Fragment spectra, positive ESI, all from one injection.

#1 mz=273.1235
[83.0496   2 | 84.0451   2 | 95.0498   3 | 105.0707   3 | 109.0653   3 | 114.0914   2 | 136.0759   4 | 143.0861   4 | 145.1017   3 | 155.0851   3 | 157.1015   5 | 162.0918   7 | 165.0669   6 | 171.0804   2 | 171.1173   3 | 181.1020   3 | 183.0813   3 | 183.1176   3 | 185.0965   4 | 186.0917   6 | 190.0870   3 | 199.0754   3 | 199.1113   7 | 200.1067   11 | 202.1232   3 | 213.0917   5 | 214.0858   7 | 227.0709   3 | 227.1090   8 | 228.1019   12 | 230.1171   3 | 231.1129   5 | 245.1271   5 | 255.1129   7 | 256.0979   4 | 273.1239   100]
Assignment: Best ion formula, uncertain: C15H17N2O3+. (p = 0.86). tR 155 s.
Peaks:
83.0496 C5H7O+
84.0451 C4H6NO+
95.0498 C6H7O+
105.0707 C8H9+
109.0653 C7H9O+
114.0914 C6H12NO+
136.0759 C8H10NO+
143.0861 C11H11+
145.1017 C11H13+
157.1015 C12H13+
162.0918 C10H12NO+
165.0669 C8H9N2O2+
171.0804 C12H11O+
171.1173 C13H15+
181.1020 C14H13+ loss of CH4N2O3
183.0813 C13H11O+ loss of C2H6N2O2
183.1176 C14H15+ loss of CH2N2O3
185.0965 C13H13O+ loss of C2H4N2O2
186.0917 C12H12NO+ loss of C3H5NO2
190.0870 C11H12NO2+ loss of C4H5NO
199.0754 C13H11O2+ loss of C2H6N2O
200.1067 C13H14NO+ loss of C2H3NO2
202.1232 C13H16NO+ loss of C2HNO2
213.0917 C14H13O2+ loss of CH4N2O
227.0709 C14H11O3+ loss of CH6N2
228.1019 C14H14NO2+ loss of CH3NO
231.1129 C13H15N2O2+ loss of C2H2O
255.1129 C15H15N2O2+ loss of H2O
256.0979 C15H14NO3+ loss of NH3
273.1239 precursor

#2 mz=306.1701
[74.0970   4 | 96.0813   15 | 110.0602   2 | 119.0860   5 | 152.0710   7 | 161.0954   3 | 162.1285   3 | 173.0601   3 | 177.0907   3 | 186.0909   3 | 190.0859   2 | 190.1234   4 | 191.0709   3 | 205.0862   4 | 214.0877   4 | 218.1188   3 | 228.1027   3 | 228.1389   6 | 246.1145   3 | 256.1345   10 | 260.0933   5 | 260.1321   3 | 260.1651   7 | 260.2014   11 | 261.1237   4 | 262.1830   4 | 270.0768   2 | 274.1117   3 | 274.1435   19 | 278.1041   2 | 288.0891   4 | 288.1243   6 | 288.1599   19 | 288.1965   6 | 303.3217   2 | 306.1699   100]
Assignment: C17H24NO4+; most likely C17H23NO4 as [M+H]+. No structure assigned. (p = 0.82). tR 154 s.
Peaks:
74.0970 C4H12N+
96.0813 C6H10N+
110.0602 C6H8NO+
119.0860 C9H11+
152.0710 C8H10NO2+
162.1285 C11H16N+
173.0601 C11H9O2+
177.0907 C11H13O2+
190.1234 C12H16NO+
191.0709 C11H11O3+
205.0862 C12H13O3+
218.1188 C13H16NO2+ loss of C4H8O2
228.1027 C14H14NO2+ loss of C3H10O2
228.1389 C15H18NO+ loss of C2H6O3
256.1345 C16H18NO2+ loss of CH6O2
260.1651 C16H22NO2+ loss of CH2O2
288.1599 C17H22NO3+ loss of H2O
306.1699 precursor

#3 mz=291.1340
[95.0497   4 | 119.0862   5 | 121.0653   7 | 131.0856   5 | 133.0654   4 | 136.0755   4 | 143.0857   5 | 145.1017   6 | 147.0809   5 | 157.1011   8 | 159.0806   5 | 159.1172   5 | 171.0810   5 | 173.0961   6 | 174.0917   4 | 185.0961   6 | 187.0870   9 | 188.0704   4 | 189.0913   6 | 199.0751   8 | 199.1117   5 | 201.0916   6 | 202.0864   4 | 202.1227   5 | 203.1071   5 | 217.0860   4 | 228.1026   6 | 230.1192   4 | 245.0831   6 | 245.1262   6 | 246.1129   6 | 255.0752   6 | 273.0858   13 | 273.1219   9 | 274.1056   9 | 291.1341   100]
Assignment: Composition C15H19N2O4+; not identified further. A better scan would help confirm this. (p = 0.92). tR 152 s.
Peaks:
95.0497 C6H7O+
119.0862 C9H11+
121.0653 C8H9O+
131.0856 C10H11+
133.0654 C9H9O+
136.0755 C8H10NO+
143.0857 C11H11+
145.1017 C11H13+
147.0809 C10H11O+
157.1011 C12H13+
159.0806 C11H11O+
159.1172 C12H15+
171.0810 C12H11O+
173.0961 C12H13O+
174.0917 C11H12NO+
185.0961 C13H13O+
187.0870 C11H11N2O+
188.0704 C11H10NO2+
189.0913 C12H13O2+
199.0751 C13H11O2+ loss of C2H8N2O2
199.1117 C14H15O+ loss of CH4N2O3
201.0916 C13H13O2+ loss of C2H6N2O2
202.0864 C12H12NO2+ loss of C3H7NO2
202.1227 C13H16NO+ loss of C2H3NO3
203.1071 C13H15O2+ loss of C2H4N2O2
217.0860 C13H13O3+ loss of C2H6N2O
228.1026 C14H14NO2+ loss of CH5NO2
230.1192 C14H16NO2+ loss of CH3NO2
246.1129 C14H16NO3+ loss of CH3NO
291.1341 precursor

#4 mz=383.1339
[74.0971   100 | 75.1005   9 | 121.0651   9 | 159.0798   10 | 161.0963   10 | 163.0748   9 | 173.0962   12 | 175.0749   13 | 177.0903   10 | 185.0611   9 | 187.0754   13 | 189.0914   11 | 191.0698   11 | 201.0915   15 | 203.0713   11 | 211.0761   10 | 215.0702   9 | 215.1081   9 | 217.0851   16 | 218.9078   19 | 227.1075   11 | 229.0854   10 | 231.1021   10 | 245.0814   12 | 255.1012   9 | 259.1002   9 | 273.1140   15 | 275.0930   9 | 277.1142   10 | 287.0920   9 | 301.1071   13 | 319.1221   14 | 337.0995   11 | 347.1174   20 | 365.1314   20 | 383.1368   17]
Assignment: Composition C18H23O9+; not identified further. A better scan would help confirm this. tR 146 s.

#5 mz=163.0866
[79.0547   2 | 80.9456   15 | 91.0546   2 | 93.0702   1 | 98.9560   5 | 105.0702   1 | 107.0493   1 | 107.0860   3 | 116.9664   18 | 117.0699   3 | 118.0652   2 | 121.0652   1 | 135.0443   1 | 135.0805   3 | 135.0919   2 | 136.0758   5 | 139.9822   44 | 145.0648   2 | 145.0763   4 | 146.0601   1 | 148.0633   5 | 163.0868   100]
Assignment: Best ion formula, uncertain: C9H11N2O+. tR 143 s.

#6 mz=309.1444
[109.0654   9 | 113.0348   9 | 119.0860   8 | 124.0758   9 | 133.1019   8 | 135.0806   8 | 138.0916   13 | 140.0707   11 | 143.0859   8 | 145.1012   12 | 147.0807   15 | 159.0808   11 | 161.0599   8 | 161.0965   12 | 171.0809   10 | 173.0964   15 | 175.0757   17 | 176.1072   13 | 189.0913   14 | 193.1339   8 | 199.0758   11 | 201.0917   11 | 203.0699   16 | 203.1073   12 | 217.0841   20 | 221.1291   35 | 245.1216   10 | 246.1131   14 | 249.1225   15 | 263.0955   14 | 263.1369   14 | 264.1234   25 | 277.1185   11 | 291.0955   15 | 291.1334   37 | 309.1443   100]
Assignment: Best ion formula, uncertain: C15H21N2O5+. A better scan would help confirm this. (p = 0.88). tR 151 s.
Peaks:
109.0654 C7H9O+
113.0348 C4H5N2O2+
119.0860 C9H11+
124.0758 C7H10NO+
133.1019 C10H13+
135.0806 C9H11O+
138.0916 C8H12NO+
140.0707 C7H10NO2+
143.0859 C11H11+
145.1012 C11H13+
147.0807 C10H11O+
159.0808 C11H11O+
161.0599 C10H9O2+
161.0965 C11H13O+
171.0809 C12H11O+
173.0964 C12H13O+
175.0757 C11H11O2+
176.1072 C11H14NO+
189.0913 C12H13O2+
193.1339 C11H17N2O+
199.0758 C13H11O2+
201.0917 C13H13O2+
203.1073 C13H15O2+
221.1291 C12H17N2O2+ loss of C3H4O3
246.1131 C14H16NO3+ loss of CH5NO2
264.1234 C14H18NO4+ loss of CH3NO
277.1185 C14H17N2O4+ loss of CH4O
309.1443 precursor

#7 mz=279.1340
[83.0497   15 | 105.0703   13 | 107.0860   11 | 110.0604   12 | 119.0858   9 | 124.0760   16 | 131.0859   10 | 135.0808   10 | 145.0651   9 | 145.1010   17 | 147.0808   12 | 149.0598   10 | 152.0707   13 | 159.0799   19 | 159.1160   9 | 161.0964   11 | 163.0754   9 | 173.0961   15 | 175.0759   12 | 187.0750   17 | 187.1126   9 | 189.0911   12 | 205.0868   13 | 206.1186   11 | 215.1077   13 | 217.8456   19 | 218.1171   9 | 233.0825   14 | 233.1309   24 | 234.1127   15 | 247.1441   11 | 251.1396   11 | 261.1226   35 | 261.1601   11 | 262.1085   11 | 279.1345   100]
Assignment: Best ion formula, uncertain: C14H19N2O4+. (p = 0.80). tR 149 s.
Peaks:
83.0497 C5H7O+
105.0703 C8H9+
107.0860 C8H11+
110.0604 C6H8NO+
119.0858 C9H11+
124.0760 C7H10NO+
131.0859 C10H11+
135.0808 C9H11O+
145.0651 C10H9O+
145.1010 C11H13+
147.0808 C10H11O+
149.0598 C9H9O2+
152.0707 C8H10NO2+
161.0964 C11H13O+
163.0754 C10H11O2+
173.0961 C12H13O+
175.0759 C11H11O2+
187.0750 C12H11O2+ loss of C2H8N2O2
187.1126 C13H15O+ loss of CH4N2O3
189.0911 C12H13O2+ loss of C2H6N2O2
205.0868 C12H13O3+ loss of C2H6N2O
206.1186 C12H16NO2+ loss of C2H3NO2
233.0825 C13H13O4+ loss of CH6N2
234.1127 C13H16NO3+ loss of CH3NO
251.1396 C13H19N2O3+ loss of CO
262.1085 C14H16NO4+ loss of NH3
279.1345 precursor

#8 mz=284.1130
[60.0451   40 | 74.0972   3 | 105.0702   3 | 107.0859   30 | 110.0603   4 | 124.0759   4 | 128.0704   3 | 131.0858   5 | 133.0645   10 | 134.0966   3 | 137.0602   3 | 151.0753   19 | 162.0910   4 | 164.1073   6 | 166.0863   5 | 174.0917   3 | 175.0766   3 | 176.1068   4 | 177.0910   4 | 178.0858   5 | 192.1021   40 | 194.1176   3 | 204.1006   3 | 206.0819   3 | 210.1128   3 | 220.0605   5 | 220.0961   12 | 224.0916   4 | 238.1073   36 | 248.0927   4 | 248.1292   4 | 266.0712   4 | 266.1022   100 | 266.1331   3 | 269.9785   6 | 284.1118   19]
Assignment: C13H18NO6+; most likely C13H17NO6 as [M+H]+. No structure assigned. (p = 0.98). tR 147 s.
Peaks:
60.0451 C2H6NO+
107.0859 C8H11+
131.0858 C10H11+
133.0645 C9H9O+
151.0753 C9H11O2+
162.0910 C10H12NO+
164.1073 C10H14NO+
166.0863 C9H12NO2+
176.1068 C11H14NO+
177.0910 C11H13O2+
192.1021 C11H14NO2+ loss of C2H4O4
220.0605 C11H10NO4+ loss of C2H8O2
238.1073 C12H16NO4+ loss of CH2O2
248.0927 C13H14NO4+ loss of 2 H2O
284.1118 precursor

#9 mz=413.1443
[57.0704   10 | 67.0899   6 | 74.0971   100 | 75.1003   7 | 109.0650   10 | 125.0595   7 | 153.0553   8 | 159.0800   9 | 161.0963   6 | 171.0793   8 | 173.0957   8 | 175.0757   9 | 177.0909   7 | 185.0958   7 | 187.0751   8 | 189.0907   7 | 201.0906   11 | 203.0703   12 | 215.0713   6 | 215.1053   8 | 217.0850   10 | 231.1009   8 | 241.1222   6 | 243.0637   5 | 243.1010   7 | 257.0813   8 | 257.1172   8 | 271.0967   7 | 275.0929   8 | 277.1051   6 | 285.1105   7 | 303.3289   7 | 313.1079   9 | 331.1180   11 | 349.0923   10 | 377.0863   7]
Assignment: Best ion formula, uncertain: C19H25O10+. This spectrum alone may not be enough to confirm it. Some main peaks are unassigned, so the spectrum may be mixed. tR 153 s.

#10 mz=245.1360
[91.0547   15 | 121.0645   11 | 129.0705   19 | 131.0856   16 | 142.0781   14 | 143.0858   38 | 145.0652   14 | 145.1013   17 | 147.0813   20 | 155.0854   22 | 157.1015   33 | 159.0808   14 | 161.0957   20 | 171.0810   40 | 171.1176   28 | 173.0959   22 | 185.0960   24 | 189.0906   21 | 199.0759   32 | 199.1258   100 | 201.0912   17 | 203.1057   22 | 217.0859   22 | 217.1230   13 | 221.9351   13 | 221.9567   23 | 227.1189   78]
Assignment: Small ions: 171.1176 C13H15+, 157.1015 C12H13+, 145.1013 C11H13+, 143.0858 C11H11+, 131.0856 C10H11+, 129.0705 C10H9+, 91.0547 C7H7+. tR 149 s.

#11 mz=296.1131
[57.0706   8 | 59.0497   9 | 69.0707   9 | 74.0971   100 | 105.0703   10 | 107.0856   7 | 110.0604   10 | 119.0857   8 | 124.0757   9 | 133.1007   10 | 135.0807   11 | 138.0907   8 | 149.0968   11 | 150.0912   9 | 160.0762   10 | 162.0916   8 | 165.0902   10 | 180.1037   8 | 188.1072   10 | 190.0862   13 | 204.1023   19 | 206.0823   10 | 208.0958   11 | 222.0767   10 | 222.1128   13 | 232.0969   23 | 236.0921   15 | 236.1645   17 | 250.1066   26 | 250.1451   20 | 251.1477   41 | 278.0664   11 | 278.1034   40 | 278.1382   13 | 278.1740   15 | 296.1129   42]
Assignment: C14H18NO6+; most likely C14H17NO6 as [M+H]+. No structure assigned. (p = 0.74). tR 147 s.
Peaks:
57.0706 C4H9+
59.0497 C3H7O+
69.0707 C5H9+
74.0971 C4H12N+
105.0703 C8H9+
107.0856 C8H11+
110.0604 C6H8NO+
119.0857 C9H11+
124.0757 C7H10NO+
133.1007 C10H13+
135.0807 C9H11O+
149.0968 C10H13O+
150.0912 C9H12NO+
160.0762 C10H10NO+
162.0916 C10H12NO+
188.1072 C12H14NO+
190.0862 C11H12NO2+
204.1023 C12H14NO2+ loss of C2H4O4
206.0823 C11H12NO3+ loss of C3H6O3
222.0767 C11H12NO4+ loss of C3H6O2
222.1128 C12H16NO3+ loss of C2H2O3
232.0969 C13H14NO3+ loss of CH2O2 + H2O
236.0921 C12H14NO4+ loss of C2H4O2
278.1034 C14H16NO5+ loss of H2O
296.1129 precursor
Chance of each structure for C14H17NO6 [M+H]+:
O=C(O)CCC(C(=O)O)N1C(=O)C2C3CCC(C3)C2C1=O 10%
none of these 90%

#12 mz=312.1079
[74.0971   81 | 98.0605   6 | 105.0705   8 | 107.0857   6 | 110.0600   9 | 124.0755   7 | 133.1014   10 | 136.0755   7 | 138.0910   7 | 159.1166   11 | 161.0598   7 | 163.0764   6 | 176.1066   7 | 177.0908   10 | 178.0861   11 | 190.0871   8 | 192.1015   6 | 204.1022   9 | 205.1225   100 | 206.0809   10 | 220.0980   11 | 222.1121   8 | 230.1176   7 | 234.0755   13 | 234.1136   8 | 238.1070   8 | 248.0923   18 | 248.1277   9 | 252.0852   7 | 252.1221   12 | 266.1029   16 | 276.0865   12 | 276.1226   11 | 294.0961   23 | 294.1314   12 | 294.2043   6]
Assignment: C14H18NO7+; most likely C14H17NO7 as [M+H]+. No structure assigned. (p = 0.81). tR 147 s.
Peaks:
74.0971 C4H12N+
98.0605 C5H8NO+
105.0705 C8H9+
107.0857 C8H11+
110.0600 C6H8NO+
124.0755 C7H10NO+
133.1014 C10H13+
136.0755 C8H10NO+
138.0910 C8H12NO+
159.1166 C12H15+
161.0598 C10H9O2+
163.0764 C10H11O2+
176.1066 C11H14NO+
177.0908 C11H13O2+
178.0861 C10H12NO2+
190.0871 C11H12NO2+
204.1022 C12H14NO2+
205.1225 C13H17O2+
220.0980 C12H14NO3+ loss of C2H4O4
234.1136 C13H16NO3+ loss of CH2O4
248.0923 C13H14NO4+ loss of CH2O2 + H2O
266.1029 C13H16NO5+ loss of CH2O2
Chance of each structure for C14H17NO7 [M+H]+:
O=C(O)CCC(NC(Cc1ccc(O)cc1)C(=O)O)C(=O)O 28%
Dhurrin, N#CC(OC1OC(CO)C(O)C(O)C1O)c1ccc(O)cc1 6%
none of these 66%

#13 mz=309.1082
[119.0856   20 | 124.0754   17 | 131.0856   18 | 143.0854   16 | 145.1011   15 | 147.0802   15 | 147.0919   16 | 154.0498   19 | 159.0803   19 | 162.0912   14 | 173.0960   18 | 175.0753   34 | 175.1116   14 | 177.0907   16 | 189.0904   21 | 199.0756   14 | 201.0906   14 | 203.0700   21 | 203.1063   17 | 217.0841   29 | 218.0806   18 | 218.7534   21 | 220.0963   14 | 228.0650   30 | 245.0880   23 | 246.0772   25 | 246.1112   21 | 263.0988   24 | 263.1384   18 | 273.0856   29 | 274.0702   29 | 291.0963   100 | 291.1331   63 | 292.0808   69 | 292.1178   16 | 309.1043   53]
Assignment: Best ion formula, uncertain: C14H17N2O6+. A better scan would help confirm this. tR 144 s.

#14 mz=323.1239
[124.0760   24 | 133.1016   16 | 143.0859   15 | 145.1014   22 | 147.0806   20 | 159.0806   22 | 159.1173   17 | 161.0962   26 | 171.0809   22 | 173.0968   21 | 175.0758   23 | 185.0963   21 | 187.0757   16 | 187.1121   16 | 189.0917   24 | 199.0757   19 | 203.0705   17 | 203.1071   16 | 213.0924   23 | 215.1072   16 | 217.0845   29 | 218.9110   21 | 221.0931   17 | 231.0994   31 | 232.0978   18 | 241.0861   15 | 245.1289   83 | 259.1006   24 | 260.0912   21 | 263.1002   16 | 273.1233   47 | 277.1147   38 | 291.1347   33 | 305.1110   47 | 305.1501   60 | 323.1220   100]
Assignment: Small ions: 161.0962 C11H13O+, 159.1173 C12H15+, 159.0806 C11H11O+, 147.0806 C10H11O+, 145.1014 C11H13+, 143.0859 C11H11+, 133.1016 C10H13+, 124.0760 C7H10NO+. tR 148 s.

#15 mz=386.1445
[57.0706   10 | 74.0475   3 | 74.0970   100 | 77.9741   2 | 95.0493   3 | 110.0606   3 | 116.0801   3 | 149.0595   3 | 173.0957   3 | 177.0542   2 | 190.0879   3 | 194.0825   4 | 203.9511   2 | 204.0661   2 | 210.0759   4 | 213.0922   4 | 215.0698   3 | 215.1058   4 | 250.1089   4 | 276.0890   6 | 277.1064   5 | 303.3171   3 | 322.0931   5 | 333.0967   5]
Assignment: Best ion formula, uncertain: C17H24NO9+. Another ion of the same compound would help confirm this. (p = 0.77). tR 153 s.
Peaks:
57.0706 C4H9+
74.0970 C4H12N+
194.0825 C10H12NO3+
250.1089 C13H16NO4+
322.0931 C15H16NO7+ loss of C2H8O2

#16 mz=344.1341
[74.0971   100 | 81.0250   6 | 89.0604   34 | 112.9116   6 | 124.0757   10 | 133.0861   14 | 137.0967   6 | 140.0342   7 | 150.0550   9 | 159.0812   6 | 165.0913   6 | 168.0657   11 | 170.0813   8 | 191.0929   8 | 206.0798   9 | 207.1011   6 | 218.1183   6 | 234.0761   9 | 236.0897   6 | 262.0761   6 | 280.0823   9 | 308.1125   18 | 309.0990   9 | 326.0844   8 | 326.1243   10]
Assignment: C15H22NO8+; most likely C15H21NO8 as [M+H]+. No structure assigned. (p = 0.72). tR 145 s.
Peaks:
74.0971 C4H12N+
89.0604 C4H9O2+
124.0757 C7H10NO+
133.0861 C6H13O3+
137.0967 C9H13O+
140.0342 C6H6NO3+
150.0550 C8H8NO2+
159.0812 C11H11O+
165.0913 C10H13O2+
168.0657 C8H10NO3+
170.0813 C8H12NO3+
191.0929 C8H15O5+
218.1183 C13H16NO2+
234.0761 C12H12NO4+
280.0823 C13H14NO6+ loss of C2H8O2
326.1243 C15H20NO7+ loss of H2O

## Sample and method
Source given for the study: environmental samples
Mass spectrometer: Q Exactive HF
Preparation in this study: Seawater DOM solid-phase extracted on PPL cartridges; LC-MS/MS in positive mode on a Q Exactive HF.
Material: seawater dissolved organic matter
Setting: ocean cast 67
Method: LC-MS/MS positive mode, Q Exactive HF
Extract: PPL solid-phase extraction
Data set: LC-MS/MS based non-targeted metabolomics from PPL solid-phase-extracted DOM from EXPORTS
